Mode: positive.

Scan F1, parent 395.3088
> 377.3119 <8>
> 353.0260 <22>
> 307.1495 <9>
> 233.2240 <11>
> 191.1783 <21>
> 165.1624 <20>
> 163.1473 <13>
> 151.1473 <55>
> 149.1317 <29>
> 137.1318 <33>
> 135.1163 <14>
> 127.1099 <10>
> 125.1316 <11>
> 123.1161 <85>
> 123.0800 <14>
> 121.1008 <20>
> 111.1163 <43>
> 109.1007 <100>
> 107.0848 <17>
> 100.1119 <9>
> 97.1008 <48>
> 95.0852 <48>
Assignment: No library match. Formula candidates: C19H43N2O6+ 0.11. Small ions: 151.1473 C11H19+, 123.1161 C9H15+, 109.1007 C8H13+. Retention time: 78.0 min.

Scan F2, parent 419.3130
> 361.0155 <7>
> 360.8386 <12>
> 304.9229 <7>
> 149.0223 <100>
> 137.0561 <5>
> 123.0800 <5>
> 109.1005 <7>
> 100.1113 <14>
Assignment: Tentative composition C26H43O4+. Class: Benzene and substituted derivatives. (p = 0.84). Retention time: 78.2 min.

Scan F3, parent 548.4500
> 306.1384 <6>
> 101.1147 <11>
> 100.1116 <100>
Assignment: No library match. Formula candidates: C30H62NO7+ 0.41. Small ions: 100.1116 C6H14N+. Retention time: 78.3 min.

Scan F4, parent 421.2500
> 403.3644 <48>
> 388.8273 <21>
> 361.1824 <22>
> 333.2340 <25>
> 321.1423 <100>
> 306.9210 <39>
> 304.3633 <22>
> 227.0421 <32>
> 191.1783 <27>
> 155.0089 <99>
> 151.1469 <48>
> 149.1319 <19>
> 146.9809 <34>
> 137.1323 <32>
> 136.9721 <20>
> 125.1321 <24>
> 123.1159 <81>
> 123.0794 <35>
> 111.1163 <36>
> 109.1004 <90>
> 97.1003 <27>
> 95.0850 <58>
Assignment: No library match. Formula: undetermined. Small ions: 123.1159 C9H15+, 109.1004 C8H13+, 95.0850 C7H11+. Retention time: 78.5 min.

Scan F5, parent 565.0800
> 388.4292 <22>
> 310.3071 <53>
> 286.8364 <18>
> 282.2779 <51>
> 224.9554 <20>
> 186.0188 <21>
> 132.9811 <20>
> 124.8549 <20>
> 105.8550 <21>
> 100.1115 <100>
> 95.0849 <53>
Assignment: Tentative composition C16H27N2O16P2+. This scan alone may not settle the call. Retention time: 78.5 min.

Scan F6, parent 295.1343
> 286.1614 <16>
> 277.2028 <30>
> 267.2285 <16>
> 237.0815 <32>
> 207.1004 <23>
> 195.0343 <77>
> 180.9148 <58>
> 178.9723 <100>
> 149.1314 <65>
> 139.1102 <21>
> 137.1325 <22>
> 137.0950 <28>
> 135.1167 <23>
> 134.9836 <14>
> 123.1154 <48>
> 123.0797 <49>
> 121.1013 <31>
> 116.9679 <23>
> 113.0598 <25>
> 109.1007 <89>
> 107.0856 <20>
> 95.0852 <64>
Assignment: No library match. Formula: undetermined. Small ions: 149.1314 C11H17+, 109.1007 C8H13+, 95.0852 C7H11+. Retention time: 78.5 min.

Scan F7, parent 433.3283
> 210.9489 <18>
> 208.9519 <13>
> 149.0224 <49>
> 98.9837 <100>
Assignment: Tentative composition C27H45O4+. Much of the strong signal is not assigned to this ion. Retention time: 78.6 min.

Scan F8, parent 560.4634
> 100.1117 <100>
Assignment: Tentative composition C35H62NO4+. (p = 0.82). Retention time: 78.7 min.

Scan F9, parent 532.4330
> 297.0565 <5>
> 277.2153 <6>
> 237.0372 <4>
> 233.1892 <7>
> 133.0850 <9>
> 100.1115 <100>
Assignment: Tentative composition C33H58NO4+. This scan alone may not settle the call. (p = 0.76). Retention time: 79.0 min.

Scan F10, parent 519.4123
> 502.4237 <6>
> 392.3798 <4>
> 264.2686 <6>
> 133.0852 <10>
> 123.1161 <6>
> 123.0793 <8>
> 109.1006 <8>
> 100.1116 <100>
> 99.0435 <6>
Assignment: Tentative composition C31H55N2O4+. (p = 0.84). Retention time: 79.1 min.

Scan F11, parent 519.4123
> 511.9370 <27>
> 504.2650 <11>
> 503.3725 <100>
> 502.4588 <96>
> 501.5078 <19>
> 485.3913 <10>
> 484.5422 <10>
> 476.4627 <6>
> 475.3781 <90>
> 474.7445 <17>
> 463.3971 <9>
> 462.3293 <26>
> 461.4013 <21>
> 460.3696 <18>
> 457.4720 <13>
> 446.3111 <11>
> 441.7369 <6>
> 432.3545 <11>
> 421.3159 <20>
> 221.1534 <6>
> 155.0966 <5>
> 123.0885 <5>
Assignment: Tentative composition C31H55N2O4+. This scan alone may not settle the call. Much of the strong signal is not assigned to this ion. Retention time: 79.1 min.

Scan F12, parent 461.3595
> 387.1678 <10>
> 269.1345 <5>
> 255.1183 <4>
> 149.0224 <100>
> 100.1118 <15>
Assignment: Ion C29H49O4+, likely [M+H]+ of C29H48O4; structure open. Class: Benzene and substituted derivatives. (p = 0.91). Retention time: 79.2 min.
Possible structures for C29H48O4 [M+H]+ (probability): 1-O-decyl 2-O-undecyl benzene-1,2-dicarboxylate, CCCCCCCCCCCOC(=O)c1ccccc1C(=O)OCCCCCCCCCC: 16% | 2-henicosoxycarbonylbenzoic acid, CCCCCCCCCCCCCCCCCCCCCOC(=O)c1ccccc1C(=O)O: 10% | 2-O-heptan-2-yl 1-O-tetradecyl benzene-1,2-dicarboxylate, CCCCCCCCCCCCCCOC(=O)c1ccccc1C(=O)OC(C)CCCCC: 3% | none of these: 71%

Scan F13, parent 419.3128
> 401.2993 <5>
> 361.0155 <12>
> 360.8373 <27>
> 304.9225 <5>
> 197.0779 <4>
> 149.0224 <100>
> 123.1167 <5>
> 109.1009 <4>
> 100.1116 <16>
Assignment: [M+H]+ of C26H42O4; a weak lead is Diisononyl phthalate, CC(C)CCCCCCOC(=O)c1ccccc1C(=O)OCCCCCCC(C)C or something close to it. (p = 0.54). Retention time: 79.2 min.
Possible structures for C26H42O4 [M+H]+ (probability): Diisononyl phthalate, CC(C)CCCCCCOC(=O)c1ccccc1C(=O)OCCCCCCC(C)C: 49% | none of these: 51%

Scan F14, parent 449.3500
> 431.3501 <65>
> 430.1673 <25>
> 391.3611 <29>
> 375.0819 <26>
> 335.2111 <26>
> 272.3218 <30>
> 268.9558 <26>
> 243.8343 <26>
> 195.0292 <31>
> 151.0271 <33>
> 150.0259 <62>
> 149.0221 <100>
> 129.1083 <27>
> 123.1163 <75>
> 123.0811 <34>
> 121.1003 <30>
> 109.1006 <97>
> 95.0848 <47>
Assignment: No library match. Formula: undetermined. Small ions: 123.1163 C9H15+, 109.1006 C8H13+, 95.0848 C7H11+. Retention time: 79.2 min.

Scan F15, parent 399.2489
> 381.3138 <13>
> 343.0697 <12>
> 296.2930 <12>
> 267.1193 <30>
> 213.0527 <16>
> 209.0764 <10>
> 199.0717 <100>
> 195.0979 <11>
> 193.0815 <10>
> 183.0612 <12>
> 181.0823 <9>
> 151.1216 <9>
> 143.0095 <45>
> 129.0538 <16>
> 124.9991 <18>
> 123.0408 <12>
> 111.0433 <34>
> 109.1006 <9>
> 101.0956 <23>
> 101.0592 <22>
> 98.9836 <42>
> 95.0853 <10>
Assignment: [M+H]+ of C18H39O7P; probably Tri(butoxyethyl)phosphate, CCCCOCCOP(=O)(OCCOCCCC)OCCOCCCC or a near isomer. Class: Organic phosphoric acids and derivatives. (p = 0.84). Retention time: 79.5 min.
Possible structures for C18H39O7P [M+H]+ (probability): Tri(butoxyethyl)phosphate, CCCCOCCOP(=O)(OCCOCCCC)OCCOCCCC: 40% | none of these: 60%

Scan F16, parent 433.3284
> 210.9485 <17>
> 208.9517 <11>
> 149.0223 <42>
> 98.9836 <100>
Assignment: Tentative composition C27H45O4+. Much of the strong signal is not assigned to this ion. Retention time: 79.5 min.

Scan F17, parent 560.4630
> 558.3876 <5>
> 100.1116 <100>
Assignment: Tentative composition C35H62NO4+. (p = 0.72). Retention time: 79.7 min.

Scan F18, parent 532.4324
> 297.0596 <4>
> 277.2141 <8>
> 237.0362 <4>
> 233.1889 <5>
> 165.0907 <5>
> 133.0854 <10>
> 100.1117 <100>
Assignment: Tentative composition C33H58NO4+. This scan alone may not settle the call. (p = 0.79). Retention time: 80.0 min.

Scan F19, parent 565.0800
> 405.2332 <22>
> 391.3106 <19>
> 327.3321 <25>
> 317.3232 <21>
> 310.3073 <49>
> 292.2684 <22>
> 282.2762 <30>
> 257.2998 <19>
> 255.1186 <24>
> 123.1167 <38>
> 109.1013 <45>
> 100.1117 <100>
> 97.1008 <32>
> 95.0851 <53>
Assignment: Tentative composition C16H27N2O16P2+. This scan alone may not settle the call. (p = 0.73). Retention time: 80.1 min.
Possible structures for C16H26N2O16P2 [M+H]+ (probability): dTDP-D-glucose, Cc1cn(C2CC(O)C(COP(=O)(O)OP(=O)(O)OC3OC(CO)C(O)C(O)C3O)O2)c(=O)[nH]c1=O: 14% | none of these: 86%

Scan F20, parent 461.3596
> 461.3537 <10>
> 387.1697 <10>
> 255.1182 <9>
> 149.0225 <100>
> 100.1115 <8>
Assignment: Ion C29H49O4+, likely [M+H]+ of C29H48O4; structure open. Class: Benzene and substituted derivatives. (p = 0.91). Retention time: 80.2 min.
Possible structures for C29H48O4 [M+H]+ (probability): 1-O-decyl 2-O-undecyl benzene-1,2-dicarboxylate, CCCCCCCCCCCOC(=O)c1ccccc1C(=O)OCCCCCCCCCC: 16% | 2-henicosoxycarbonylbenzoic acid, CCCCCCCCCCCCCCCCCCCCCOC(=O)c1ccccc1C(=O)O: 10% | 2-O-heptan-2-yl 1-O-tetradecyl benzene-1,2-dicarboxylate, CCCCCCCCCCCCCCOC(=O)c1ccccc1C(=O)OC(C)CCCCC: 3% | none of these: 71%

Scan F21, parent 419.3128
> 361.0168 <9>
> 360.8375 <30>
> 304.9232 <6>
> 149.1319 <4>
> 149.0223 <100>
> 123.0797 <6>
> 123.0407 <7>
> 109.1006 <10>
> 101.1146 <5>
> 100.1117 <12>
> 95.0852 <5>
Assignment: [M+H]+ of C26H42O4; a weak lead is Diisononyl phthalate, CC(C)CCCCCCOC(=O)c1ccccc1C(=O)OCCCCCCC(C)C or something close to it. (p = 0.55). Retention time: 80.2 min.
Possible structures for C26H42O4 [M+H]+ (probability): Diisononyl phthalate, CC(C)CCCCCCOC(=O)c1ccccc1C(=O)OCCCCCCC(C)C: 49% | none of these: 51%

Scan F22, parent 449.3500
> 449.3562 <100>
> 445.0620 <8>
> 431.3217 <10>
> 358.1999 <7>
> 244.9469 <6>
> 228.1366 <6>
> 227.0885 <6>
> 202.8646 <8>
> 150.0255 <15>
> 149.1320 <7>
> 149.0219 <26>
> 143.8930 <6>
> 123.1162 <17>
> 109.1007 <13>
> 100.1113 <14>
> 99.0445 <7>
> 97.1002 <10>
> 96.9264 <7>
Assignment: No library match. Formula: undetermined. Small ions: 123.1162 C9H15+, 109.1007 C8H13+, 100.1113 C6H14N+. Retention time: 80.3 min.

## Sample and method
Organism: Mus musculus
MS platform: LTQ Orbitrap Velos
Preparation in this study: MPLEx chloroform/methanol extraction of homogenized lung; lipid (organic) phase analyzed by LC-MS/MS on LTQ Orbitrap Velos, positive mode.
Material: lung
Time: 1 days
Method: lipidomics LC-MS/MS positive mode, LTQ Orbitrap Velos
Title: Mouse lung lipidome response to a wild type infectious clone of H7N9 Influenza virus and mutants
Tags: omics, lipidomics, H7N9
